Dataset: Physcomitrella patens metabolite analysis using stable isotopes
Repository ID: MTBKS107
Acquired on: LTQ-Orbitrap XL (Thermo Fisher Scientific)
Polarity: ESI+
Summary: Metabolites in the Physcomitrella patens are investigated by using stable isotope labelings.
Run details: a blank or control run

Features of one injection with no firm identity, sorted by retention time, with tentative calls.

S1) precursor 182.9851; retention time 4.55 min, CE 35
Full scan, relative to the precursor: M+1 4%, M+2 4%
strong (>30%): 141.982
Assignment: Likely inorganic or metal-containing ion. Estimated probability 0.65.

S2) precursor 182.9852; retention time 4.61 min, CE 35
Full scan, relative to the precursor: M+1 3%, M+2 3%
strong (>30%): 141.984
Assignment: Likely inorganic or metal-containing ion. Estimated probability 0.65.

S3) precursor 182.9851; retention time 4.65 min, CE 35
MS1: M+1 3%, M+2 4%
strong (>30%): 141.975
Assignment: Likely inorganic or metal-containing ion. Estimated probability 0.65.

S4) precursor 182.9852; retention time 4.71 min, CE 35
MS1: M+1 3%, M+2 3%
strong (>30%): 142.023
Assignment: Likely inorganic or metal-containing ion. A better scan would help confirm this. Estimated probability 0.78.

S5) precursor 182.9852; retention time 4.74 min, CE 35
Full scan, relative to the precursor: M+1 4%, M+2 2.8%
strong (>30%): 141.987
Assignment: Likely inorganic or metal-containing ion. A better scan would help confirm this. Estimated probability 0.78.

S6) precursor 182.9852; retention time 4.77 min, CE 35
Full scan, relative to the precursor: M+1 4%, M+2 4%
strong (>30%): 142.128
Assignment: Likely inorganic or metal-containing ion. A better scan would help confirm this. Estimated probability 0.78.

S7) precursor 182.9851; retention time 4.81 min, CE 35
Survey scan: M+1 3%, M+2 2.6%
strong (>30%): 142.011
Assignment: Likely inorganic or metal-containing ion. A better scan would help confirm this. Estimated probability 0.78.

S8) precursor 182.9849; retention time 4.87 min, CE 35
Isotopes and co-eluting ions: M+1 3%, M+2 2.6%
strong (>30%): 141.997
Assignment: Likely inorganic or metal-containing ion. A better scan would help confirm this. Estimated probability 0.78.
